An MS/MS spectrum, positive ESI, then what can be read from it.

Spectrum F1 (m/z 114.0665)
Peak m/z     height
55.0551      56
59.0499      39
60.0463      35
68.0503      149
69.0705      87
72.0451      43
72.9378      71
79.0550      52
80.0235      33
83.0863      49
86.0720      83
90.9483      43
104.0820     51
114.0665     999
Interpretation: The ion is C4H8N3O+. This scan alone may not settle the call. It comes off at 8.8 min.

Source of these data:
Source: Mus musculus
Mass spectrometer: Q Exactive
Preparation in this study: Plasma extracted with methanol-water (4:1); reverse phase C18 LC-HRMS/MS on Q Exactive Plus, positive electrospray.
Treatment: antibiotics
Method: C18 positive, Q Exactive Plus
Strain: C57Bl/6j
Extract: methanol-water (4:1)
Material: blood plasma
Health: healthy
Data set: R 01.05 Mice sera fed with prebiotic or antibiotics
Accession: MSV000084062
